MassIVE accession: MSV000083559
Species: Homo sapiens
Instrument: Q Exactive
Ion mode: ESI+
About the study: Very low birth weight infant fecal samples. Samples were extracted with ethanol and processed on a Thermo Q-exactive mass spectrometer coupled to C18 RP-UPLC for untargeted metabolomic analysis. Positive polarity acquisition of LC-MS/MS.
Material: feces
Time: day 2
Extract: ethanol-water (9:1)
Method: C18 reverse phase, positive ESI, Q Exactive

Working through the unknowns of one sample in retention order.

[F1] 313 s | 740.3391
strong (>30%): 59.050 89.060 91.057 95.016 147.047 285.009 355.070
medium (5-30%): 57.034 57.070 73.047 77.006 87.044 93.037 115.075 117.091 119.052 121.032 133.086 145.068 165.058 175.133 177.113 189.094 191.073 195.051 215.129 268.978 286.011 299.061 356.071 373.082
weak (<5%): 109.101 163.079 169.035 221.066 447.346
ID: By mass alone: 89.060 C4H9O2+, 87.044 C4H7O2+, 59.050 C3H7O+, 57.070 C4H9+, 57.034 C3H5O+.

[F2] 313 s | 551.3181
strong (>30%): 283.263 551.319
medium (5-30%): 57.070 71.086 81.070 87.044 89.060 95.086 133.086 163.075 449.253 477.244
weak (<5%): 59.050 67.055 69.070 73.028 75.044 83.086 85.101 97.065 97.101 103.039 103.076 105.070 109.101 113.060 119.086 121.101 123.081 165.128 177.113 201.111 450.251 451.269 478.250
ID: C28H48NaO9+; most likely C28H48O9 as [M+Na]+. No structure assigned. Estimated probability 0.74.
Peaks: 57.070 C4H9+; 59.050 C3H7O+; 69.070 C5H9+; 71.086 C5H11+; 81.070 C6H9+; 83.086 C6H11+; 85.101 C6H13+; 87.044 C4H7O2+; 89.060 C4H9O2+; 95.086 C7H11+; 109.101 C8H13+; 133.086 C6H13O3+; 163.075 C10H11O2+; 283.263 C18H35O2+; 477.244 C24H38NaO8+ (C4H10O lost); 551.319 C28H48NaO9+ precursor

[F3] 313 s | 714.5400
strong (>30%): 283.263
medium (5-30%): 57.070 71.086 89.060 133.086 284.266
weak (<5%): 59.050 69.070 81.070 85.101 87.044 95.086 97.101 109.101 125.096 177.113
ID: Ion formula probably C36H76NO12+. A better scan would help confirm this. Estimated probability 0.73.
Peaks: 57.070 C4H9+; 71.086 C5H11+; 87.044 C4H7O2+; 89.060 C4H9O2+; 133.086 C6H13O3+; 283.263 C18H35O2+
Ranked candidates for C36H72O12 [M+NH4]+: 0.45 CCCCCCCCCCCCCCCC(=O)OCCOCCOCCOCCOCCOCCOCCOCCOCCOCCO; 0.55 none of these
